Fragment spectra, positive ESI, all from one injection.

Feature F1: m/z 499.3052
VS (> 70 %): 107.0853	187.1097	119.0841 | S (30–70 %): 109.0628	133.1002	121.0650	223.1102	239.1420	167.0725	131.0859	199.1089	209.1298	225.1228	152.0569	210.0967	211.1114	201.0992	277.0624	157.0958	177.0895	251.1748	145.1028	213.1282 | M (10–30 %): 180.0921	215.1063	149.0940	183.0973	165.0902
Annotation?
Composition C30H43O6+; not identified further. This scan alone may not settle the call. Retention 7.3 min.

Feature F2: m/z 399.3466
VS (> 70 %): 101.0590 [C5H9O2+] | S (30–70 %): 111.0426 | M (10–30 %): 111.0782	135.0820 | W (≤ 10 %): 117.0700 [C9H9+]	133.0980	121.0651 [C8H9O+]	171.1158 [C13H15+]	124.0378	129.0672	109.1012 [C8H13+]	107.0849 [C8H11+]	163.0750	162.0703	121.0996	107.0525	186.1466	189.0863	103.0874	109.0650 [C7H9O+]	133.9794	149.0932	145.0974	142.0748	149.1311	118.0856	214.1073	121.0337
Best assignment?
C24H47O4+; most likely C24H46O4 as [M+H]+. No structure assigned. Retention 7.3 min.

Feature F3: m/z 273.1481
VS (> 70 %): 151.0380 [C8H7O3+] | M (10–30 %): 119.0844 [C9H11+]	105.0694 [C8H9+]	117.0692 [C9H9+]	175.0385 [C10H7O3+]	115.0528	107.0852 [C8H11+]	131.0465 | W (≤ 10 %): 128.0617	103.0538 [C8H7+]	133.1006	181.0987	173.0918	107.0494 [C7H7O+]	189.0531 [C11H9O3+]	143.0848 [C11H11+]	127.0535 [C10H7+]	143.0491 [C10H7O+]	165.0546 [C9H9O3+]	109.0644 [C7H9O+]	120.0441	142.0775	123.0433	245.0812	121.0648	147.0822	132.0538	103.0057
Annotation?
Tentative composition C17H21O3+. Retention 7.3 min.

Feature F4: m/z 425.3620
VS (> 70 %): 109.0640 [C7H9O+] | S (30–70 %): 111.0802 [C7H11O+]	107.0852 [C8H11+] | M (10–30 %): 157.1010 [C12H13+]	121.0994	105.0690 [C8H9+]	129.0163	156.0940	185.0956	185.1308 [C14H17+]	149.0943	125.0978	127.0758 [C7H11O2+]	155.0672	286.0445	159.1189	335.1774	133.1005	125.0574	101.0628 | W (≤ 10 %): 179.0688	160.0885	219.1400	200.1149	175.0390	109.0978	365.0988	111.1071
Which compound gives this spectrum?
Tentative composition C26H49O4+. Retention 7.2 min.
Candidates for C26H48O4 [M+H]+, with the chance of each: 25% DINCH, CC(C)CCCCCCOC(=O)C1CCCCC1C(=O)OCCCCCCC(C)C; 75% other

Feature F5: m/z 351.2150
VS (> 70 %): 107.0850 [C8H11+] | S (30–70 %): 131.0861	119.0840	149.0940 [C8H14NaO+]	133.1005	107.0465 [C5H8NaO+]	109.0624 [C5H10NaO+]	137.0952 [C9H13O+]	111.0804 [C7H11O+]	105.0696 [C8H9+]	147.1186	129.0675 | M (10–30 %): 109.0271 [C6H5O2+]	159.1152	215.1172	297.1637	213.0919	145.0640 [C10H9O+]	111.0452	117.0703 [C9H9+]	157.1001 [C12H13+]	138.9835	135.0783 [C7H12NaO+]	139.0740 [C8H11O2+]	130.0746	165.0233	175.1165	116.0626 [C9H8+•]
Which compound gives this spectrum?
Tentative composition C18H32NaO5+. This ion alone may not settle the call. Retention 7.2 min.

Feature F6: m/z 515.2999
VS (> 70 %): 139.0748 [C8H11O2+]	121.1000 | S (30–70 %): 213.0882	331.2041	135.0795 [C9H11O+]	149.0974	185.0947 [C13H13O+]	227.1063 [C15H15O2+]	229.1196	239.1055 [C16H15O2+]	325.1440 [C20H21O4+]	285.1124 [C17H17O4+]	243.1371 [C16H19O2+]	367.2218	267.1007 [C17H15O3+]	307.2055 [C22H27O+]	123.0801 [C8H11O+]	297.1492 [C19H21O3+] | M (10–30 %): 133.1003	181.0848 [C10H13O3+]	177.0898 [C11H13O2+]	153.0918	135.1171 [C10H15+]	515.2942 [precursor]	119.0840	159.1170 [C12H15+]	201.1244	265.1581 [C19H21O+]
What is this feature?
Tentative composition C30H43O7+. Retention 7.3 min.

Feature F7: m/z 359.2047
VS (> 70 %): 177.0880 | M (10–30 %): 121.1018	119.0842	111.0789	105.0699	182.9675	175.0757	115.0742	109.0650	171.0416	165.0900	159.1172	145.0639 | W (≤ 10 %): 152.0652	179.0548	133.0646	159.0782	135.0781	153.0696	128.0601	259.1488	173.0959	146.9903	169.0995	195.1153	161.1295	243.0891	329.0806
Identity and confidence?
Low-mass fragments fit 159.1172 C12H15+, 119.0842 C9H11+, 109.0650 C7H9O+, 105.0699 C8H9+. No confident formula. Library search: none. Retention 7.2 min.

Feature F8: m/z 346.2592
VS (> 70 %): 105.0693 [C8H9+]	119.0846 [C9H11+]	107.0847 [C8H11+] | S (30–70 %): 123.1165 [C9H15+]	109.1000 [C8H13+]	131.0848 [C10H11+]	130.0706	129.0692 [C10H9+]	121.1000	159.1172 [C12H15+]	100.0458 | M (10–30 %): 137.0618	210.0993	136.0494	211.0696	161.0944	174.0889	157.1016 [C12H13+]	173.0914	123.0817	111.0432 [C6H7O2+]	135.0821	116.0476	144.0831	174.1345	150.0953	170.1068	159.0896
Best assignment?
Tentative composition C18H36NO5+. Retention 7.2 min.

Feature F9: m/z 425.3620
VS (> 70 %): 109.0634 | S (30–70 %): 127.0758 [C7H11O2+]	155.0701 [C8H11O3+]	107.0847 [C8H11+] | M (10–30 %): 105.0693 [C8H9+]	123.0782	187.9731	145.1015 [C11H13+]	133.0636 [C9H9O+]	117.0703 [C9H9+]	138.0515	171.0778	137.0945	143.0694 [C7H11O3+]	142.0746	217.1001	149.1269	178.0938 | W (≤ 10 %): 136.0774	165.1255	107.0490 [C7H7O+]	336.0575	191.0120	281.0769	119.0852 [C9H11+]	111.0819	383.2858	131.0860 [C10H11+]
What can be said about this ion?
Tentative composition C26H49O4+. Retention 7.2 min.

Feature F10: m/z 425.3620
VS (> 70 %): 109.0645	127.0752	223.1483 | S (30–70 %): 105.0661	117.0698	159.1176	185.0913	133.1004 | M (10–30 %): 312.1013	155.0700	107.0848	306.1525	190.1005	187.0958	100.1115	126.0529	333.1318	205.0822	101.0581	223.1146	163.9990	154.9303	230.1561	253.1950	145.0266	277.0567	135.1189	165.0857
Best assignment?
[M+H]+ of C26H48O4; best candidate, uncertain: DINCH, CC(C)CCCCCCOC(=O)C1CCCCC1C(=O)OCCCCCCC(C)C. Retention 7.3 min.

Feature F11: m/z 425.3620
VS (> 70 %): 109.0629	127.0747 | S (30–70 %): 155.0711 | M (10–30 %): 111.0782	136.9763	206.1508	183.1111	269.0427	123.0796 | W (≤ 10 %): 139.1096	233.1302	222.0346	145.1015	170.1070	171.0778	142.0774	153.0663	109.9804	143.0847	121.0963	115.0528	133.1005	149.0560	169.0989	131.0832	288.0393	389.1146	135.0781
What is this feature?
Tentative composition C26H49O4+. Much of the strong signal is not assigned to this ion. Retention 7.3 min.

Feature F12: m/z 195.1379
VS (> 70 %): 107.0849 [C8H11+] | S (30–70 %): 119.0877 | M (10–30 %): 133.0657	121.0634 [C8H9O+]	115.0534 [C9H7+]	179.0826	116.0588 | W (≤ 10 %): 111.0794 [C7H11O+]	129.0708
Which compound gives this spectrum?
C12H19O2+; most likely C12H18O2 as [M+H]+. No structure assigned. Retention 7.3 min.
Candidates for C12H18O2 [M+H]+, with the chance of each: 43% Myrtenyl acetate, CC(=O)OCC1=CCC2CC1C2(C)C; 57% other

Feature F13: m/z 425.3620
VS (> 70 %): 109.0640 [C7H9O+] | S (30–70 %): 127.0746 [C7H11O2+] | M (10–30 %): 155.0699 [C8H11O3+]	135.0799 [C9H11O+]	111.0788	125.0960 [C8H13O+]	107.0848 [C8H11+]	103.0552	117.0683	175.1122 [C12H15O+] | W (≤ 10 %): 109.1012 [C8H13+]	197.1330	276.0986	156.0921	133.0607	187.0952 [C9H15O4+]	123.0414	181.1010	134.1035	175.1470 [C13H19+]	259.1501	232.1218	161.0931	316.0225	169.1029	182.1024	133.1005	294.0906
What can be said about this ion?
[M+H]+ of C26H48O4; best candidate, uncertain: DINCH, CC(C)CCCCCCOC(=O)C1CCCCC1C(=O)OCCCCCCC(C)C. Retention 7.2 min.
Candidates for C26H48O4 [M+H]+, with the chance of each: 61% DINCH, CC(C)CCCCCCOC(=O)C1CCCCC1C(=O)OCCCCCCC(C)C; 8% dinonyl cyclohexane-1,2-dicarboxylate, CCCCCCCCCOC(=O)C1CCCCC1C(=O)OCCCCCCCCC; 31% other

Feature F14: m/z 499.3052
VS (> 70 %): 109.1012 [C8H13+]	239.1427 [C17H19O+]	199.1103 [C14H15O+]	139.0746 [C8H11O2+]	225.1267 [C16H17O+] | S (30–70 %): 115.0374	277.1591 [C20H21O+]	107.0847 [C8H11+]	213.1269 [C15H17O+]	107.0494 [C7H7O+]	351.1922 [C23H27O3+]	265.1573 [C19H21O+]	163.1111 [C11H15O+]	121.0649 [C8H9O+]	337.1801 [C22H25O3+]	173.0955 [C12H13O+]	333.2170	105.0693 [C8H9+]	224.1182 [C16H16O+•]	215.1418 [C15H19O+]	121.1000	247.1476 [C19H19+]	237.1263 [C17H17O+] | M (10–30 %): 119.0843 [C9H11+]	145.1009 [C11H13+]	159.0808 [C11H11O+]	171.1145	160.0900
Identity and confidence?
Composition C30H43O6+; not identified further. Retention 7.2 min.
Candidates, with the chance of each: 30% Ganoderic acid B, CC(CC(=O)CC(C)C1CC(=O)C2(C)C3=C(C(=O)CC12C)C1(C)CCC(O)C(C)(C)C1CC3O)C(=O)O as [M+H-H2O]+; 4% CC(=CC(=O)CC(C)C(=O)O)C1CC(O)C2(C)C3=C(C(=O)CC12C)C1(C)CCC(=O)C(C)(C)C1CC3 as [M+H]+; 66% other

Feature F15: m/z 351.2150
VS (> 70 %): 119.0846 [C9H11+]	105.0688 [C8H9+]	125.0598 [C7H9O2+] | S (30–70 %): 111.0789	123.0788	145.1003 [C11H13+]	149.0935 [C8H14NaO+]	135.0788	109.1012 [C8H13+]	121.0623 [C6H10NaO+]	133.0999 | M (10–30 %): 165.1255	158.0941	107.0848 [C8H11+]	123.0434 [C7H7O2+]	171.1140	121.1030	155.0831	147.0822	159.1172 [C12H15+]	143.0862	127.0758 [C7H11O2+]	101.0581	200.1150	205.1051 [C9H17O5+]	151.0779	109.0661	213.1447 [C10H22NaO3+]
Which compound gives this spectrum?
Tentative composition C18H32NaO5+. This ion alone may not settle the call. Retention 7.3 min.

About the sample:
Source: Oldenlandia diffusa
Instrument: 6545 Q-TOF LC/MS
Preparation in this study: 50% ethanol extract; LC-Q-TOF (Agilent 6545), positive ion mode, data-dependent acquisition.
This injection: extract: 50% ethanol; material: herbal medicine (traditional Chinese medicine) extract
Project: TCM BHSSC 50% EtOH extract Positive ion data
Accession: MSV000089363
